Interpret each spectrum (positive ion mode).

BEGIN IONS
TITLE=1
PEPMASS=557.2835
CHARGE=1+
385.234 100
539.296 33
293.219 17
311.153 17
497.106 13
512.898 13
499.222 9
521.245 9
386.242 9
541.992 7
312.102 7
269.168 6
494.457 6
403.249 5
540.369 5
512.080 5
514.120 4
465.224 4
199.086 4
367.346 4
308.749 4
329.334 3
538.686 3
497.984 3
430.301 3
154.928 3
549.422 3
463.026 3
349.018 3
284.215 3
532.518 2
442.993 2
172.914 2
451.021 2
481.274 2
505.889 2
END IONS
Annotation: Probably LPG 22:6, C28H45O9P, as [M+H]+. A better scan would help confirm this. (p = 0.79). It comes off at 10.7 min.

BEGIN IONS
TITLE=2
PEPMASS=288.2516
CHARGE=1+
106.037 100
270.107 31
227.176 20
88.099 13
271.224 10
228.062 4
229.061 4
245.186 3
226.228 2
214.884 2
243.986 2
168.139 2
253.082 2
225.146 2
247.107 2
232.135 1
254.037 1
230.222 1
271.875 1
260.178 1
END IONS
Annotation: Composition C16H34NO3+; not identified further. A better scan would help confirm this. Much of the strong signal is not assigned to this ion. It comes off at 10.8 min.

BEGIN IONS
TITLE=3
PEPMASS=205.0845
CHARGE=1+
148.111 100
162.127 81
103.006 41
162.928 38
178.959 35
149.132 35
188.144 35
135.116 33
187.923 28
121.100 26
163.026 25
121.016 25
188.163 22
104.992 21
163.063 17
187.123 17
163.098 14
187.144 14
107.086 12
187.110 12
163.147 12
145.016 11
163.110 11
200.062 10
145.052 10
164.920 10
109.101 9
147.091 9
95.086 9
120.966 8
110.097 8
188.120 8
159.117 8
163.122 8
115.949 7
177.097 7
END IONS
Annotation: Fragments with one fitting formula: 147.091 C9H11N2+, 121.100 C9H13+, 109.101 C8H13+, 107.086 C8H11+, 95.086 C7H11+. It comes off at 10.8 min.

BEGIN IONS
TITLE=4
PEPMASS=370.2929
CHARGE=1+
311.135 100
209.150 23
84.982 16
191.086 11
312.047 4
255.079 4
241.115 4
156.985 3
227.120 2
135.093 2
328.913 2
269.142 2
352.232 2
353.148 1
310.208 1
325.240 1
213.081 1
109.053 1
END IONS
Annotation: Best ion formula, uncertain: C21H40NO4+. A better scan would help confirm this. Much of the strong signal is not assigned to this ion. It comes off at 10.9 min.

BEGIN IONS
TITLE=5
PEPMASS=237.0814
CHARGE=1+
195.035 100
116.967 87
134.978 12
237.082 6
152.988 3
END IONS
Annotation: Probably not a sample metabolite as such: calcium adduct ion, CaC8H21O3S+. (p = 0.93). It comes off at 10.9 min.

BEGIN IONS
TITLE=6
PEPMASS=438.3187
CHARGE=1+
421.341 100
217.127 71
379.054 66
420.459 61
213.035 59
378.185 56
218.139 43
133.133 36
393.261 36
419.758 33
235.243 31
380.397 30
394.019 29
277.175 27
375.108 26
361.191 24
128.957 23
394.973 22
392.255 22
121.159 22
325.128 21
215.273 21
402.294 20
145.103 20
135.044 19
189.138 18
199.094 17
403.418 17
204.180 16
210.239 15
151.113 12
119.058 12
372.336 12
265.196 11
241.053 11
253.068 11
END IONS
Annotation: Neutral losses: C2H7N to 393.261, C8H13NO5 to 235.243. Fragments with one fitting formula: 133.133 C6H17N2O+. It comes off at 10.9 min.

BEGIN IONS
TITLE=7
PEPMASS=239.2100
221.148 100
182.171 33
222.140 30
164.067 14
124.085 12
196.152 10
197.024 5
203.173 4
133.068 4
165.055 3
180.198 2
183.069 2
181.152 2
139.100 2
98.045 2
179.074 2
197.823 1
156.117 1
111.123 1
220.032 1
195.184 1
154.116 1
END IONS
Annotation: Composition C14H27N2O+; not identified further. A better scan would help confirm this. Much of the strong signal is not assigned to this ion. It comes off at 10.9 min.

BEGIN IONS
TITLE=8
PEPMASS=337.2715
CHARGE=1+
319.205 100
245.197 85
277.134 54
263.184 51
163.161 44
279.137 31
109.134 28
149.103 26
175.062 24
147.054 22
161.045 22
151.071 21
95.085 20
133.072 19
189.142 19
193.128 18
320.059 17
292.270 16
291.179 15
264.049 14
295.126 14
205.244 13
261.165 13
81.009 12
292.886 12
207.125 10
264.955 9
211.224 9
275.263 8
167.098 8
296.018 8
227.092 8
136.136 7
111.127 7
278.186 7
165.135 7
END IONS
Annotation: Best ion formula, uncertain: C21H37O3+. A better scan would help confirm this. Much of the strong signal is not assigned to this ion. It comes off at 11.0 min.

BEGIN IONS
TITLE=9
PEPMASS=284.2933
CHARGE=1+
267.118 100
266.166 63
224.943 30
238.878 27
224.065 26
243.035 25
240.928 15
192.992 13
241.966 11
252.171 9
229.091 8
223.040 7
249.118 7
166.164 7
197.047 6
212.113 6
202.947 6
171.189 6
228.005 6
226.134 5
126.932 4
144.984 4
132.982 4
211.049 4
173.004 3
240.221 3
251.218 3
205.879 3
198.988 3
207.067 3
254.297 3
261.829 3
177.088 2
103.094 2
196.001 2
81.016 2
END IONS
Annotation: Best ion formula, uncertain: C18H38NO+. Much of the strong signal is not assigned to this ion. It comes off at 11.0 min.

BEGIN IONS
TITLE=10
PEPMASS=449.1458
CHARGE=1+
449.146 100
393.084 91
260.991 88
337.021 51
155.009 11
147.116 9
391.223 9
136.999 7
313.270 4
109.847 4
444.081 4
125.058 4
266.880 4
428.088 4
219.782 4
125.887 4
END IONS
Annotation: Neutral losses: C4H8 to 393.084. Fragments with one fitting formula: 147.116 C11H15+. It comes off at 11.0 min.

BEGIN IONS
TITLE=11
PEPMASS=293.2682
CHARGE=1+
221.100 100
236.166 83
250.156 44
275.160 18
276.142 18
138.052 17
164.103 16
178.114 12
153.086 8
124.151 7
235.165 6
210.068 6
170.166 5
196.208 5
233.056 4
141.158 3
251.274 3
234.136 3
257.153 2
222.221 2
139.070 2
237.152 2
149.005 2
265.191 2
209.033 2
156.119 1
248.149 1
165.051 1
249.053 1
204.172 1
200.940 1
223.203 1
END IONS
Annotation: Composition C17H33N4+; not identified further. A better scan would help confirm this. Much of the strong signal is not assigned to this ion. It comes off at 11.1 min.

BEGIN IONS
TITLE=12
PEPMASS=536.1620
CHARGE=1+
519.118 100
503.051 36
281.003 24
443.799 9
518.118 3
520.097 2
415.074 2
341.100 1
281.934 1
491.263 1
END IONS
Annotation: Likely siloxane background ion. A better scan would help confirm this. (p = 0.93). It comes off at 11.1 min.

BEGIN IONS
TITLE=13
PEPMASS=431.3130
98.984 100
395.292 96 C27H39O2+ loss of 2 H2O
431.313 66 C27H43O4+ (precursor)
413.303 37 C27H41O3+ loss of H2O
208.952 29
367.297 26 C26H39O+ loss of CH2O2 + H2O
377.281 24 C27H37O+ loss of 3 H2O
97.064 24 C6H9O+
269.188 18 C19H25O+
210.949 15
177.126 15 C12H17O+
297.219 12 C21H29O+
361.024 10
317.246 5 C21H33O2+
271.203 5 C19H27O+
320.917 4
355.261 4
109.101 4
343.013 4
215.141 3
237.183 3
125.059 3
191.178 3
349.284 3
95.085 3
109.064 3
243.174 2
163.110 2
267.171 2
175.111 2
173.130 2
147.116 2
229.157 2
219.173 2
121.064 2
133.101 2
END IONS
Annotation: [M+H]+ of C27H42O4, probably CC(CCCC(C)C1CCC2C3C(O)CC4=CC(=O)CCC4(C)C3CCC12C)C(=O)O. (p = 0.84). It comes off at 11.1 min.
Ranked candidates for C27H42O4 [M+H]+: 0.84 CC(CCCC(C)C1CCC2C3C(O)CC4=CC(=O)CCC4(C)C3CCC12C)C(=O)O | 0.03 CC(CCCC(C)C1C(O)CC2C3CC=C4CC(=O)CCC4(C)C3CCC21C)C(=O)O | 0.13 none of these

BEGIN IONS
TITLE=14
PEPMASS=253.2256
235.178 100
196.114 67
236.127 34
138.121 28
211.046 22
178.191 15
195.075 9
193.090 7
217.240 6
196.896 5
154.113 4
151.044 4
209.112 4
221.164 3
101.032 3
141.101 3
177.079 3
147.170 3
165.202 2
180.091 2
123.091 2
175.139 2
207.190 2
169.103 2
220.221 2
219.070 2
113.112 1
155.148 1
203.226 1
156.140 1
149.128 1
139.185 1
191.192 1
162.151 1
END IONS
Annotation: Composition C15H29N2O+; not identified further. A better scan would help confirm this. Much of the strong signal is not assigned to this ion. It comes off at 11.3 min.

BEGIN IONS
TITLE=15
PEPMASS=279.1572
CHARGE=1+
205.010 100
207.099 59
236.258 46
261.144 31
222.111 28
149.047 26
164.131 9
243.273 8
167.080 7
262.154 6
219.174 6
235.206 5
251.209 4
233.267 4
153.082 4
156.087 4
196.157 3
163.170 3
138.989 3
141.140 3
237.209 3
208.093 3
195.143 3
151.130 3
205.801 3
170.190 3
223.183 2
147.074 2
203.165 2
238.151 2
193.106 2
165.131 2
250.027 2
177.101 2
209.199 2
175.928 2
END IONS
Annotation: Best ion formula, uncertain: C16H23O4+. Much of the strong signal is not assigned to this ion. It comes off at 11.4 min.

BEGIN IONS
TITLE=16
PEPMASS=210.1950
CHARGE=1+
153.138 100 C9H17N2+ loss of C3H7N
138.127 49 C9H16N+ loss of C3H8N2
210.195 38 C12H24N3+ (precursor)
98.096 24 C6H12N+
193.169 18 C12H21N2+ loss of NH3
149.119 16 C10H15N+•
150.090 15
164.106 14
153.109 13
148.111 11
113.107 10 C6H13N2+ loss of C6H11N
192.137 7
152.106 5
151.122 4
168.101 4
150.128 3
96.080 3
136.111 3
178.121 2
168.077 2
112.075 2
116.015 2
100.003 2
119.064 2
END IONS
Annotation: Likely formula C12H23N3 ([M+H]+, ion C12H24N3+). (p = 0.84). It comes off at 11.5 min.

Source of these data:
Organism: Mus musculus
Preparation in this study: Modified Folch chloroform-methanol-water extraction; lipid layer in methanol; nanoUPLC HSS T3 column, 90 min gradient; Velos Orbitrap, HCD and CID, positive mode.
Sample metadata: material: lung; strain: C57BL/6J; method: LC-MS/MS lipidomics, HSS T3 column, Velos Orbitrap, positive mode
Dataset: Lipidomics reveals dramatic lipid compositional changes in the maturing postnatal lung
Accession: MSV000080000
